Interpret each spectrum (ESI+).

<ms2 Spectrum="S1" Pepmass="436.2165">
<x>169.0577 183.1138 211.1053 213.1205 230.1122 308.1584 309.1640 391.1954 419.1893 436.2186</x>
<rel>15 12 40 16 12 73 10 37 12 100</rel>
<ion>"" "" "C8H16N2NaO3+" "C8H18N2NaO3+" "" "C13H23N3NaO4+" "" "C17H28N4NaO5+" "C18H28N4NaO6+" "C18H31N5NaO6+ precursor"</ion>
</ms2>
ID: Ion formula probably C18H31N5NaO6+. Retention time: 1.6 min.

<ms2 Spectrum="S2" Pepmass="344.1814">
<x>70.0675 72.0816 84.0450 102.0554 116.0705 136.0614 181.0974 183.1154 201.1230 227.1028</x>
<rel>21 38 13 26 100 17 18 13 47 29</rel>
<ion>"" "C4H10N+" "C4H6NO+" "C4H8NO2+" "C5H10NO2+" "C4H10NO4+" "C9H13N2O2+" "" "C9H17N2O3+" "C10H15N2O4+"</ion>
</ms2>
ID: Tentatively Glu-Val-Pro, CC(C)C(NC(=O)C(N)CCC(=O)O)C(=O)N1CCCC1C(=O)O or a related isomer (C15H25N3O6, [M+H]+). Class: Carboxylic acids and derivatives. Retention time: 0.6 min.
Ranked candidates for C15H25N3O6 [M+H]+: Glu-Val-Pro, CC(C)C(NC(=O)C(N)CCC(=O)O)C(=O)N1CCCC1C(=O)O (0.53) | something else (0.47)

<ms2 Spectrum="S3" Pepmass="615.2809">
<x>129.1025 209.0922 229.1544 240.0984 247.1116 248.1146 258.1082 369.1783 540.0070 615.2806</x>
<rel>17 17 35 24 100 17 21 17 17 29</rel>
<ion>"C6H13N2O+" "C10H13N2O3+" "C11H21N2O3+" "C10H14N3O4+" "" "" "C10H16N3O5+" "" "" "C26H43N6O9S+ precursor"</ion>
</ms2>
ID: C26H43N6O9S+; most likely C26H42N6O9S as [M+H]+. No structure assigned. Retention time: 1.8 min.
Ranked candidates for C26H42N6O9S [M+H]+: CSCCC(NC(=O)C1CCCN1C(=O)C(CCC(=O)O)NC(=O)C(CCCCN)NC(=O)C1CCC(=O)N1)C(=O)O (in silico) (0.17) | something else (0.83)

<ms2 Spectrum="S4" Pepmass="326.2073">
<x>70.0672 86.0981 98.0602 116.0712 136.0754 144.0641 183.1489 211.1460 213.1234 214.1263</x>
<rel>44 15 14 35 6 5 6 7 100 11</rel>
<ion>"" "" "C5H8NO+" "C5H10NO2+" "C8H10NO+" "" "C10H19N2O+" "" "C10H17N2O3+" ""</ion>
</ms2>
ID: Tentatively Ile-Pro-Pro, CCC(C)C(N)C(=O)N1CCCC1C(=O)N1CCCC1C(=O)O or a related isomer (C16H27N3O4, [M+H]+). Retention time: 0.6 min.
Ranked candidates for C16H27N3O4 [M+H]+: Ile-Pro-Pro, CCC(C)C(N)C(=O)N1CCCC1C(=O)N1CCCC1C(=O)O (0.34) | Leu-Pro-Pro, CC(C)CC(N)C(=O)N1CCCC1C(=O)N1CCCC1C(=O)O (0.30) | something else (0.36)

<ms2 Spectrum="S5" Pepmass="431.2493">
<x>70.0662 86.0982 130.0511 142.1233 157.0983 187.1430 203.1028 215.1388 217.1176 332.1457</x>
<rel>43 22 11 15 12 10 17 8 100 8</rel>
<ion>"" "" "" "C8H16NO+" "" "" "C8H15N2O4+" "C10H19N2O3+" "C9H17N2O4+" "C13H22N3O7+"</ion>
</ms2>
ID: C19H35N4O7+; most likely C19H34N4O7 as [M+H]+. No structure assigned. A better scan would help confirm this. Retention time: 0.8 min.

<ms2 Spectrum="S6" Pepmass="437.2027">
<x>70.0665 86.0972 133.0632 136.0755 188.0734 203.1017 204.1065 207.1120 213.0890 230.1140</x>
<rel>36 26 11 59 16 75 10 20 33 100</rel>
<ion>"" "C5H12N+" "C7H7N3+•" "C8H10NO+" "" "" "" "C11H15N2O2+" "C12H11N3O+•" "C9H16N3O4+"</ion>
</ms2>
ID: C20H29N4O7+; most likely C20H28N4O7 as [M+H]+. No structure assigned. Retention time: 1.1 min.
Ranked candidates for C20H28N4O7 [M+H]+: CC(NC(=O)C(N)Cc1ccc(O)cc1)C(=O)N1CCCC1C(=O)NC(CO)C(=O)O (in silico) (0.06) | CC(N)C(=O)NC(Cc1ccc(O)cc1)C(=O)N1CCCC1C(=O)NC(CO)C(=O)O (in silico) (0.04) | something else (0.90)

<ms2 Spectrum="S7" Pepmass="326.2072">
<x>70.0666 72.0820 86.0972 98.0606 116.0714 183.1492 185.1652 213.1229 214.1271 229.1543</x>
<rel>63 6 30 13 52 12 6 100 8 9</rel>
<ion>"" "" "C5H12N+" "C5H8NO+" "C5H10NO2+" "C10H19N2O+" "C10H21N2O+" "C10H17N2O3+" "" "C11H21N2O3+"</ion>
</ms2>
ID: Tentatively Ile-Pro-Pro, CCC(C)C(N)C(=O)N1CCCC1C(=O)N1CCCC1C(=O)O or a related isomer (C16H27N3O4, [M+H]+). Retention time: 1.8 min.
Ranked candidates for C16H27N3O4 [M+H]+: Ile-Pro-Pro, CCC(C)C(N)C(=O)N1CCCC1C(=O)N1CCCC1C(=O)O (0.34) | Leu-Pro-Pro, CC(C)CC(N)C(=O)N1CCCC1C(=O)N1CCCC1C(=O)O (0.30) | something else (0.36)

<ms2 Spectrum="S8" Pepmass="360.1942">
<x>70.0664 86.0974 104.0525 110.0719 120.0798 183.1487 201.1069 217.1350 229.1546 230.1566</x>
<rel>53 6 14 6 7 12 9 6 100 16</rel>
<ion>"" "C5H12N+" "C4H10NS+" "C5H8N3+" "C8H10N+" "C10H19N2O+" "" "" "C11H21N2O3+" ""</ion>
</ms2>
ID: C16H30N3O4S+; most likely C16H29N3O4S as [M+H]+. No structure assigned. A better scan would help confirm this. Retention time: 1.9 min.
Ranked candidates for C16H29N3O4S [M+H]+: Met-Pro-Ile, CCC(C)C(NC(=O)C1CCCN1C(=O)C(N)CCSC)C(=O)O (0.27) | Met-Pro-Leu, CSCCC(N)C(=O)N1CCCC1C(=O)NC(CC(C)C)C(=O)O (0.07) | Met-Ile-Pro, CCC(C)C(NC(=O)C(N)CCSC)C(=O)N1CCCC1C(=O)O (0.04) | Met-Leu-Pro, CSCCC(N)C(=O)NC(CC(C)C)C(=O)N1CCCC1C(=O)O (0.03) | something else (0.59)

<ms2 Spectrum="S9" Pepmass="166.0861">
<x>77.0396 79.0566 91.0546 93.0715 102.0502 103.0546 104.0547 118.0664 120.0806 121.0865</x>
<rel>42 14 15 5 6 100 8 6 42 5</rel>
<ion>"C6H5+" "" "C7H7+" "" "" "C8H7+" "" "" "C8H10N+" ""</ion>
</ms2>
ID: Ion formula probably C9H12NO2+. This spectrum alone may not be enough to confirm it. Retention time: 0.6 min.
Ranked candidates for C9H11NO2 [M+H]+: Phenylalanine, NC(Cc1ccccc1)C(=O)O (0.31) | something else (0.69)

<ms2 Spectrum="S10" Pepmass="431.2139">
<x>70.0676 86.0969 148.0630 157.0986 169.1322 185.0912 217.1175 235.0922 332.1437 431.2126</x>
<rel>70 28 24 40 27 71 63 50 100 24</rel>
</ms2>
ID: Ion formula probably C18H31N4O8+. A better scan would help confirm this. Retention time: 0.6 min.

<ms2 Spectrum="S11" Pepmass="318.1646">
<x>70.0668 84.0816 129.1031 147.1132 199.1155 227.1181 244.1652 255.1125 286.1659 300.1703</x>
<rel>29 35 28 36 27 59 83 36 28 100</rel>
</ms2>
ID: Ion formula probably C13H24N3O6+. This spectrum alone may not be enough to confirm it. Retention time: 1.9 min.

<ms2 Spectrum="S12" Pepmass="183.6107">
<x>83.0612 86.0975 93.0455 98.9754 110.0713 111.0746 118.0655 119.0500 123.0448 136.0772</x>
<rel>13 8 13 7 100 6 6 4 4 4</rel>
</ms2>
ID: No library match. Formula: undetermined. Retention time: 0.6 min.

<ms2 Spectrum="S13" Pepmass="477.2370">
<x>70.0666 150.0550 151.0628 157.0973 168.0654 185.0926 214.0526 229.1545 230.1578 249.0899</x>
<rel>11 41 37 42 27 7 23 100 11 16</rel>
<ion>"" "C8H8NO2+" "C8H9NO2+•" "C7H13N2O2+" "C8H10NO3+" "C8H13N2O3+" "" "C11H21N2O3+" "" ""</ion>
</ms2>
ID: C20H37N4O7S+; most likely C20H36N4O7S as [M+H]+. No structure assigned. Retention time: 1.8 min.
Ranked candidates for C20H36N4O7S [M+H]+: CCC(C)C(NC(=O)C1CCCN1C(=O)C(CCS(C)=O)NC(=O)C(N)C(C)O)C(=O)O (in silico) (0.08) | CC(C)CC(NC(=O)C1CCCN1C(=O)C(CCS(C)=O)NC(=O)C(N)C(C)O)C(=O)O (in silico) (0.03) | something else (0.89)

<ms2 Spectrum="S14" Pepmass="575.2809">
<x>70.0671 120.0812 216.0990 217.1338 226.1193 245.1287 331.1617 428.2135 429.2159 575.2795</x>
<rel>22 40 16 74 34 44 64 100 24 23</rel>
<ion>"" "C8H10N+" "" "C13H17N2O+" "C10H16N3O3+" "C14H17N2O2+" "C13H23N4O6+" "C18H30N5O7+" "" "C27H39N6O8+ precursor"</ion>
</ms2>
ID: Likely NC(=O)CCC(NC(=O)C1CCCN1C(=O)C1CCCN1C(=O)C(N)Cc1ccccc1)C(=O)NC(CO)C(=O)O or a close isomer (C27H38N6O8, [M+H]+). Retention time: 1.7 min.
Ranked candidates for C27H38N6O8 [M+H]+: NC(=O)CCC(NC(=O)C1CCCN1C(=O)C1CCCN1C(=O)C(N)Cc1ccccc1)C(=O)NC(CO)C(=O)O (0.75) | something else (0.25)

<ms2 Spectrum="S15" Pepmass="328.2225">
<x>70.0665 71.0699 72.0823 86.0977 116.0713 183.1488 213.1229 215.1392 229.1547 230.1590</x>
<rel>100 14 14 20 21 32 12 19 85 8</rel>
<ion>"" "" "" "" "C5H10NO2+" "C10H19N2O+" "C10H17N2O3+" "C10H19N2O3+" "C11H21N2O3+" ""</ion>
</ms2>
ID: The ion is C16H30N3O4+. Retention time: 1.9 min.

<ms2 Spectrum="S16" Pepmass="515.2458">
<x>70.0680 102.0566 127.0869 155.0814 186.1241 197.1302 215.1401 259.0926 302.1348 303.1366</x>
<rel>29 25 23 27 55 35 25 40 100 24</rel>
<ion>"" "" "C6H11N2O+" "C7H11N2O2+" "C8H16N3O2+" "" "C10H19N2O3+" "C10H15N2O6+" "C12H20N3O6+" ""</ion>
</ms2>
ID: C21H35N6O9+; most likely C21H34N6O9 as [M+H]+. No structure assigned. A better scan would help confirm this. Retention time: 1.3 min.
Ranked candidates for C21H34N6O9 [M+H]+: CC(C)C(NC(=O)C(N)CC(N)=O)C(=O)N1CCCC1C(=O)NCC(=O)NC(CCC(=O)O)C(=O)O (in silico) (0.11) | something else (0.89)

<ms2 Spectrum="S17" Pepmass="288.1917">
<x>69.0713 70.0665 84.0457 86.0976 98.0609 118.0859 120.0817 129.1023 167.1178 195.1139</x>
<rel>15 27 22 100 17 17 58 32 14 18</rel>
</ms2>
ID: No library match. Formula: undetermined. Small ions: 167.1178 C9H15N2O+, 129.1023 C6H13N2O+, 118.0859 C5H12NO2+. Retention time: 1.9 min.

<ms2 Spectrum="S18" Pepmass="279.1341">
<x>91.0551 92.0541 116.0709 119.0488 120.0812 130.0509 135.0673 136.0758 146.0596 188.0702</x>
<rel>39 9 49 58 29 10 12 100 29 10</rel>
<ion>"C7H7+" "" "C5H10NO2+" "C8H7O+" "C8H10N+" "C5H8NO3+" "C8H9NO+•" "C8H10NO+" "C9H8NO+" "C11H10NO2+"</ion>
</ms2>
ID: C14H19N2O4+; most likely C14H18N2O4 as [M+H]+. No structure assigned. Class: Carboxylic acids and derivatives. Retention time: 1.0 min.
Ranked candidates for C14H18N2O4 [M+H]+: tyrosyl-proline, NC(Cc1ccc(O)cc1)C(=O)N1CCCC1C(=O)O (0.14) | something else (0.86)

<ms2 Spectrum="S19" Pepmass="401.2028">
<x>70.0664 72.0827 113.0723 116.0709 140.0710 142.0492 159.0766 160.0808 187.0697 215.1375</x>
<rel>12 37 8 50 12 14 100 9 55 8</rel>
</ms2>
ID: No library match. Formula: undetermined. Small ions: 159.0766 C6H11N2O3+, 140.0710 C7H10NO2+, 116.0709 C5H10NO2+. Retention time: 1.7 min.

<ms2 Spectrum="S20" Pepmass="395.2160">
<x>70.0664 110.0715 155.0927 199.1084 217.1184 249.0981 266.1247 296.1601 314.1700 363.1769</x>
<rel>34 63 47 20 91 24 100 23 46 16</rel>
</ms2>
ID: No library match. Formula candidates: C19H28N6NaO2+, score 0.33. Small ions: 155.0927 C6H11N4O+, 110.0715 C5H8N3+. Retention time: 1.9 min.

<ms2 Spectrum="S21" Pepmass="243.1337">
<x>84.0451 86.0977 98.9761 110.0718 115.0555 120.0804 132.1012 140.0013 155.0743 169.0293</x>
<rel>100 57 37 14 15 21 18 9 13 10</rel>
<ion>"C4H6NO+" "" "" "" "" "C8H10N+" "C6H14NO2+" "" "" ""</ion>
</ms2>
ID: C11H19N2O4+; most likely C11H18N2O4 as [M+H]+. No structure assigned. Class: Carboxylic acids and derivatives. Retention time: 2.0 min.

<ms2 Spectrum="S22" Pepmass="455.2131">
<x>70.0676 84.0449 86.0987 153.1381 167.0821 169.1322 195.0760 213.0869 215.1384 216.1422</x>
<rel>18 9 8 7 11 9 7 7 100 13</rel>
<ion>"" "C4H6NO+" "" "C9H17N2+" "C8H11N2O2+" "" "C9H11N2O3+" "C9H13N2O4+" "C10H19N2O3+" ""</ion>
</ms2>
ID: C20H31N4O8+; most likely C20H30N4O8 as [M+H]+. No structure assigned. Retention time: 1.9 min.
Ranked candidates for C20H30N4O8 [M+H]+: CC(C)C(NC(=O)C1CCCN1C(=O)C(CCC(=O)O)NC(=O)C1CCC(=O)N1)C(=O)O (in silico) (0.16) | something else (0.84)

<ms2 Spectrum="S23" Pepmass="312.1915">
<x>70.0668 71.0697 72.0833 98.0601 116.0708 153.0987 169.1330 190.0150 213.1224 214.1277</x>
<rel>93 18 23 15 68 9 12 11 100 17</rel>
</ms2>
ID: The ion is C15H26N3O4+. Retention time: 1.4 min.

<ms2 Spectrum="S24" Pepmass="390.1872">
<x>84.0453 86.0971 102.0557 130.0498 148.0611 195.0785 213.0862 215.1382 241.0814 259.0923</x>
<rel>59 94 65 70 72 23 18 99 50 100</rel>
<ion>"C4H6NO+" "C5H12N+" "C4H8NO2+" "C5H8NO3+" "C5H10NO4+" "C12H9N3+•" "C9H13N2O4+" "C10H19N2O3+" "C10H13N2O5+" "C10H15N2O6+"</ion>
</ms2>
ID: Tentatively Glu-Leu-Glu, CC(C)CC(NC(=O)C(N)CCC(=O)O)C(=O)NC(CCC(=O)O)C(=O)O or a related isomer (C16H27N3O8, [M+H]+). Retention time: 0.7 min.

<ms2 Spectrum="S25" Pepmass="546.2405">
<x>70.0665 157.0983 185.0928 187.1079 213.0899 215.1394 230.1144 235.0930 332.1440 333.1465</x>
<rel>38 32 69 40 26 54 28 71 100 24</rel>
<ion>"" "" "C8H13N2O3+" "C8H15N2O3+" "C12H11N3O+•" "C10H19N2O3+" "C9H16N3O4+" "C8H15N2O6+" "" ""</ion>
</ms2>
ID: C22H36N5O11+; most likely C22H35N5O11 as [M+H]+. No structure assigned. Class: Polypeptides. A better scan would help confirm this. Retention time: 1.3 min.
Ranked candidates for C22H35N5O11 [M+H]+: CC(C)C(NC(=O)C(N)CC(=O)O)C(=O)N1CCCC1C(=O)NC(CO)C(=O)NC(CCC(=O)O)C(=O)O (in silico) (0.19) | something else (0.81)

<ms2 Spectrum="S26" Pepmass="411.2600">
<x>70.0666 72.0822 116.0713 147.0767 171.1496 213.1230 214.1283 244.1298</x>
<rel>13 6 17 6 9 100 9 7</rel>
<ion>"" "" "C5H10NO2+" "C5H11N2O3+" "C9H19N2O+" "C10H17N2O3+" "" "C10H18N3O4+"</ion>
</ms2>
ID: Likely CC(C)C(N)C(=O)NC(C(=O)N1CCCC1C(=O)N1CCCC1C(=O)O)C(C)C or a close isomer (C20H34N4O5, [M+H]+). Retention time: 1.7 min.
Ranked candidates for C20H34N4O5 [M+H]+: CC(C)C(N)C(=O)NC(C(=O)N1CCCC1C(=O)N1CCCC1C(=O)O)C(C)C (0.74) | something else (0.26)

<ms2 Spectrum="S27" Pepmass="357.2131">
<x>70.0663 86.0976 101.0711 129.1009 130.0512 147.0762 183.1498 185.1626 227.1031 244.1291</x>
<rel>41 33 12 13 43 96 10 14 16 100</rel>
<ion>"" "" "C4H9N2O+" "" "" "C5H11N2O3+" "C10H19N2O+" "" "C10H15N2O4+" "C10H18N3O4+"</ion>
</ms2>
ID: Tentatively Ile-Pro-Gln, CCC(C)C(N)C(=O)N1CCCC1C(=O)NC(CCC(N)=O)C(=O)O or a related isomer (C16H28N4O5, [M+H]+). Retention time: 0.7 min.
Ranked candidates for C16H28N4O5 [M+H]+: Ile-Pro-Gln, CCC(C)C(N)C(=O)N1CCCC1C(=O)NC(CCC(N)=O)C(=O)O (0.38) | Leu-Pro-Gln, CC(C)CC(N)C(=O)N1CCCC1C(=O)NC(CCC(N)=O)C(=O)O (0.20) | something else (0.42)

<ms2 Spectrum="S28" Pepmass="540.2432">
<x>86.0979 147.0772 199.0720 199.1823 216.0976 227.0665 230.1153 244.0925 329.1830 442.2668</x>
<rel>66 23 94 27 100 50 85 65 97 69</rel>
<ion>"" "C5H11N2O3+" "C8H11N2O4+" "" "C8H14N3O4+" "C9H11N2O5+" "C7H21NO5P+" "C9H14N3O5+" "" "C20H36N5O6+"</ion>
</ms2>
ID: C20H39N5O10P+; most likely C20H38N5O10P as [M+H]+. No structure assigned. Retention time: 1.6 min.

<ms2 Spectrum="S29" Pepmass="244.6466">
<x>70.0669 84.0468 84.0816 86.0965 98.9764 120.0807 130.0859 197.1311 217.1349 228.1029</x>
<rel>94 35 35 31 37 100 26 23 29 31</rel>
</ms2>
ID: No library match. Formula: undetermined. Retention time: 1.7 min.

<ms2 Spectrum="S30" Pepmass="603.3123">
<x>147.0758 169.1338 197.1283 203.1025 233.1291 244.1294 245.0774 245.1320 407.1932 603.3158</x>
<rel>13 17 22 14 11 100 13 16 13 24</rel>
<ion>"C5H11N2O3+" "C9H17N2O+" "C10H17N2O2+" "C8H15N2O4+" "C13H17N2O2+" "C10H18N3O4+" "" "" "C19H27N4O6+" "C29H43N6O8+ precursor"</ion>
</ms2>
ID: Likely CC(C)C(N)C(=O)N1CCCC1C(=O)NC(Cc1ccc(O)cc1)C(=O)N1CCCC1C(=O)NC(CCC(N)=O)C(=O)O or a close isomer (C29H42N6O8, [M+H]+). Retention time: 1.9 min.
Ranked candidates for C29H42N6O8 [M+H]+: CC(C)C(N)C(=O)N1CCCC1C(=O)NC(Cc1ccc(O)cc1)C(=O)N1CCCC1C(=O)NC(CCC(N)=O)C(=O)O (0.74) | something else (0.26)

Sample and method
Source: Pseudomonas aeruginosa
Instrument: maXis
Strain: PA14
Method: Bruker maXis LC-MS/MS
Data set: MIMB Feature Based Molecular Networking for Metabolite Annotation Sample Data
Tags: Pseudomonas aeruginosa
